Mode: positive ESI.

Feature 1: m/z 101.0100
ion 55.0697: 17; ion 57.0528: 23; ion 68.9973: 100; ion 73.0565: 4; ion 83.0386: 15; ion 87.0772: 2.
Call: Likely inorganic or metal-containing ion. A better scan would help confirm this. Observed at 90 s.

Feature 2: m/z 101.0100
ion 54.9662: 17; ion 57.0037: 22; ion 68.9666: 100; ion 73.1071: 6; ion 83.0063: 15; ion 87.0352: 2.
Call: Likely inorganic or metal-containing ion. A better scan would help confirm this. Observed at 90 s.

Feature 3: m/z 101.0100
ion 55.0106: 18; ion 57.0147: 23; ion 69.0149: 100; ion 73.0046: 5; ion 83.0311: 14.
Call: Likely inorganic or metal-containing ion. A better scan would help confirm this. Observed at 91 s.

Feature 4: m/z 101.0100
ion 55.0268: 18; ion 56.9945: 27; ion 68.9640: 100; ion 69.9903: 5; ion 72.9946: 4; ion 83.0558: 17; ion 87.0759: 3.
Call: Likely inorganic or metal-containing ion. A better scan would help confirm this. Observed at 92 s.

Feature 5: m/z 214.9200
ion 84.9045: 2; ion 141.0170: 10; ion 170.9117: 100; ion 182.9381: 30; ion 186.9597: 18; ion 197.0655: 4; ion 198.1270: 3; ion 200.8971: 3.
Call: Likely inorganic or metal-containing ion. Observed at 94 s.

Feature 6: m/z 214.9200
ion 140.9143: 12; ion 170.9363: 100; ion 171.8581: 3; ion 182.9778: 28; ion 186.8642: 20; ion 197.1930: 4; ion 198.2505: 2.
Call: Likely inorganic or metal-containing ion. A better scan would help confirm this. Observed at 95 s.

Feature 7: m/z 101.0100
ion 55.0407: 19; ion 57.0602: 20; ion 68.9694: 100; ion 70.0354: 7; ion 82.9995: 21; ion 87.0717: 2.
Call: Likely inorganic or metal-containing ion. A better scan would help confirm this. Observed at 96 s.

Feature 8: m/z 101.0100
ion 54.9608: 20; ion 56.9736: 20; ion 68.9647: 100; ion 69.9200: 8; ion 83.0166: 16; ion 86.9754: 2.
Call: Likely inorganic or metal-containing ion. A better scan would help confirm this. Observed at 97 s.

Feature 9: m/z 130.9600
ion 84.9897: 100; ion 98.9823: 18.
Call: Likely inorganic or metal-containing ion. A better scan would help confirm this. Observed at 98 s.

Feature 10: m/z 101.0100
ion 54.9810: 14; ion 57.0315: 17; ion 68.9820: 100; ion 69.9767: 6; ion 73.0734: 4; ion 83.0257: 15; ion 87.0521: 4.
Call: Likely inorganic or metal-containing ion. A better scan would help confirm this. Observed at 98 s.

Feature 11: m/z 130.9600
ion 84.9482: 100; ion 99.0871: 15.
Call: Likely inorganic or metal-containing ion. A better scan would help confirm this. Observed at 99 s.

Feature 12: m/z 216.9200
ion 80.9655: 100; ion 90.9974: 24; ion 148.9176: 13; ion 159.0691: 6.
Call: Likely inorganic or metal-containing ion. Observed at 104 s.

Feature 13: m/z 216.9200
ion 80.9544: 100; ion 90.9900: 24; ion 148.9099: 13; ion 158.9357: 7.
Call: Likely inorganic or metal-containing ion. Observed at 104 s.

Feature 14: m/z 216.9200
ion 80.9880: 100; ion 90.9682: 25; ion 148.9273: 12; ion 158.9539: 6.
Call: Likely inorganic or metal-containing ion. A better scan would help confirm this. Observed at 105 s.

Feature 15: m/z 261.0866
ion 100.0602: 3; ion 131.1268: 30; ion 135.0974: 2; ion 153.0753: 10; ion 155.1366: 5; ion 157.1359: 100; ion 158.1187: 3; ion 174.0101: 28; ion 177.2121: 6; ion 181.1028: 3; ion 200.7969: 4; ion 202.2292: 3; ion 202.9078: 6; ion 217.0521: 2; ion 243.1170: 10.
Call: Tentative composition C8H18N2NaO4S+. A better scan would help confirm this. Much of the strong signal is not assigned to this ion. Observed at 106 s.

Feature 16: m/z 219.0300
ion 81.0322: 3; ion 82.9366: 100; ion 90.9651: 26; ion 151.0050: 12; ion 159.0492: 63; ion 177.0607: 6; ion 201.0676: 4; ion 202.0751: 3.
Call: Likely inorganic or metal-containing ion. A better scan would help confirm this. Observed at 106 s.

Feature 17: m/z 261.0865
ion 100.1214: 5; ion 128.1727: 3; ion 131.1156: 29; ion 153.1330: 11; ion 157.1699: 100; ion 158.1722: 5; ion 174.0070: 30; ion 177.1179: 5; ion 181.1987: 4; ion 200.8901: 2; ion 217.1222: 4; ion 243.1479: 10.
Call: Tentative composition C8H18N2NaO4S+. A better scan would help confirm this. Much of the strong signal is not assigned to this ion. Observed at 106 s.

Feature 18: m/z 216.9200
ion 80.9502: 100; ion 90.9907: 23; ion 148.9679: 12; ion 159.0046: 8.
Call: Likely inorganic or metal-containing ion. Observed at 107 s.

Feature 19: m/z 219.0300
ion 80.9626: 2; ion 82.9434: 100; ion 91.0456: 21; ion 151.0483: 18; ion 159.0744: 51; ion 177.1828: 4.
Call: Likely inorganic or metal-containing ion. A better scan would help confirm this. Observed at 107 s.

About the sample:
Organism or sample type: Homo sapiens
Acquired on: LTQ Orbitrap Velos (Thermo Scientific)
Material: maternal plasma
Data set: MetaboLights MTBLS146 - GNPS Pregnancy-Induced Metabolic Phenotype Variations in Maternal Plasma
